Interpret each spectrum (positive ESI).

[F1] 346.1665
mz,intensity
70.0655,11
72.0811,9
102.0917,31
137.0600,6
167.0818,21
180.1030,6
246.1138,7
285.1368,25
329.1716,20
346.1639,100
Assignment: Fragments with one fitting formula: 102.0917 C5H12NO+, 72.0811 C4H10N+, 70.0655 C4H8N+. Formula: undetermined. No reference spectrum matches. Retention 1.0 min.

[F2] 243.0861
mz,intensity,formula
140.0472,52,C7H8O3+•
155.0705,69,C8H11O3+ (loss of C3H4O3)
165.0546,25,C9H9O3+ (loss of C2H6O3)
181.0498,53,C9H9O4+ (loss of C2H6O2)
185.0495,37,
193.0503,29,C10H9O4+ (loss of CH6O2)
203.0599,46,
215.0589,100,
233.0701,48,
243.0844,46,C11H15O6+ precursor
Assignment: Ion C11H15O6+, likely [M+H]+ of C11H14O6; structure open. Likely class: Organooxygen compounds. Confidence 0.99. Retention 1.0 min.
Chance of each structure for C11H14O6 [M+H]+: 2,3-dihydroxy-1-(4-hydroxy-3,5-dimethoxyphenyl)propan-1-one, COc1cc(C(=O)C(O)CO)cc(OC)c1O (0.43); COc1cc(C(=O)C(O)CO)cc(CO)c1O (0.04); none of these (0.53)

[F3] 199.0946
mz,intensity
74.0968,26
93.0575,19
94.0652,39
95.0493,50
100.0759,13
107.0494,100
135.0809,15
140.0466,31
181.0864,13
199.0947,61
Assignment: Fragments with one fitting formula: 94.0652 C6H8N+. Formula: undetermined. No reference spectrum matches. Retention 1.0 min.

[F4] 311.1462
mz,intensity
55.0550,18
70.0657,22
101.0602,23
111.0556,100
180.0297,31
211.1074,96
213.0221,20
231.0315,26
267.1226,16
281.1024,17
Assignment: Fragments with one fitting formula: 111.0556 C5H7N2O+, 101.0602 C5H9O2+, 70.0657 C4H8N+, 55.0550 C4H7+. Candidate ion formulas, none certain: C12H19N6O4+ (score 0.25, explains 74%). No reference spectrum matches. Retention 1.0 min.

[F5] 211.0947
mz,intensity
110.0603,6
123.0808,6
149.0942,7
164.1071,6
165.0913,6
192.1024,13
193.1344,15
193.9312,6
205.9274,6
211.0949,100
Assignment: Formula: undetermined. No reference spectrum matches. Retention 1.0 min.

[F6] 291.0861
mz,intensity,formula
95.0493,3,
123.0443,66,C7H7O2+
134.1612,3,
139.0392,100,C7H7O3+
147.0443,22,C9H7O2+
165.0550,21,C9H9O3+
207.0651,6,C11H11O4+ (loss of C4H4O2)
259.1160,5,
273.0957,7,
291.0861,13,C15H15O6+ precursor
Assignment: [M+H]+ of C15H14O6, probably epicatechin, Oc1cc(O)c2c(c1)OC(c1ccc(O)c(O)c1)C(O)C2. Likely class: Flavonoids. Confidence 0.74. Retention 1.1 min.
Chance of each structure for C15H14O6 [M+H]+: epicatechin, Oc1cc(O)c2c(c1)OC(c1ccc(O)c(O)c1)C(O)C2 (0.74); none of these (0.26)

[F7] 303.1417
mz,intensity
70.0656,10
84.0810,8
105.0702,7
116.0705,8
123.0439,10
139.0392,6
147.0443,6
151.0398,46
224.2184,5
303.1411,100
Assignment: Fragments with one fitting formula: 116.0705 C5H10NO2+, 105.0702 C8H9+, 84.0810 C5H10N+, 70.0656 C4H8N+. Formula: undetermined. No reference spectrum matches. Retention 1.1 min.

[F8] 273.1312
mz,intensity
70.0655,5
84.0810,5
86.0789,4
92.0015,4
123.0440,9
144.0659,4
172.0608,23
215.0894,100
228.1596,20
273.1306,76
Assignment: Formula: undetermined. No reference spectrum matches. Retention 1.1 min.

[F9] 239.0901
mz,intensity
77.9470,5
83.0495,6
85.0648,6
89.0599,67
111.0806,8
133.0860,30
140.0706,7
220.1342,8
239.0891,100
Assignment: Fragments with one fitting formula: 133.0860 C6H13O3+, 111.0806 C7H11O+, 89.0599 C4H9O2+, 85.0648 C5H9O+, 83.0495 C5H7O+. Candidate ion formulas, none certain: C7H16ClN4O3+ (score 0.11, explains 83%). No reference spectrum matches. Retention 1.1 min.

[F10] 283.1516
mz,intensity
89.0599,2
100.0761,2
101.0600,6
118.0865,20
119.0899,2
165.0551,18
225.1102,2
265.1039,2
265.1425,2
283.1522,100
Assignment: Fragments with one fitting formula: 118.0865 C5H12NO2+, 101.0600 C5H9O2+, 100.0761 C5H10NO+, 89.0599 C4H9O2+. Formula: undetermined. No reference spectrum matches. Retention 1.1 min.

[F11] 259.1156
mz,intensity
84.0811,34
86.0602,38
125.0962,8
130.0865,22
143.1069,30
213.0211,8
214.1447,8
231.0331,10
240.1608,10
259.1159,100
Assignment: Fragments with one fitting formula: 143.1069 C8H15O2+, 130.0865 C6H12NO2+, 86.0602 C4H8NO+, 84.0811 C5H10N+. Formula: undetermined. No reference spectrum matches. Retention 1.1 min.

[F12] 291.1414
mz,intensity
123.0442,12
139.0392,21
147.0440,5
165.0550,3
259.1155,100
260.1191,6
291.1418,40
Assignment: Mass differences fit CH4O to 259.1155. Candidate ion formulas, none certain: C11H24NaO7+ (score 0.55, explains 90%); C17H23O2S+ (score 0.09, explains 64%). If right, neutral C11H24O7, [M+Na]+. If C11H24NaO7+: fragment formulas: 259.1155 C10H20NaO6+, 139.0392 C7H7O3+, 123.0442 C7H7O2+. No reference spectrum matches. Retention 1.1 min.

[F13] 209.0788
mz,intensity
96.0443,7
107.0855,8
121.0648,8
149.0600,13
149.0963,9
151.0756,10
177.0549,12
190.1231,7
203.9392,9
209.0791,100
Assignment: Fragments with one fitting formula: 121.0648 C8H9O+, 107.0855 C8H11+. Formula: undetermined. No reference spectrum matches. Retention 1.1 min.

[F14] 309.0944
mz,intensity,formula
73.0806,4,
123.0337,4,
203.0530,91,C6H12NaO6+
229.0395,5,
298.8175,5,
309.0949,100,C13H18NaO7+ precursor
Assignment: Tentative composition C13H18NaO7+. Confidence 0.85. Retention 1.1 min.

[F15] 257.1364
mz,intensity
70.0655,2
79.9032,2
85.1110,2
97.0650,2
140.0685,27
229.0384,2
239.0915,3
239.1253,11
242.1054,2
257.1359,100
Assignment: Mass differences fit H2O to 239.1253. Fragments with one fitting formula: 70.0655 C4H8N+. Formula: undetermined. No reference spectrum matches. Retention 1.2 min.

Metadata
Species: Homo sapiens
Mass spectrometer: Q Exactive
Preparation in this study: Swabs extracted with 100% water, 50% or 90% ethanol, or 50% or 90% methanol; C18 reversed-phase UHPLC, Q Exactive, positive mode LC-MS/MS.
Sample metadata: material: feces; method: C18 RP-UHPLC Q Exactive positive; extract: 50% methanol; swab type: S3
Data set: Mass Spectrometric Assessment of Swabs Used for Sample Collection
Keywords: Swab, metabolomics, GNPS, feces
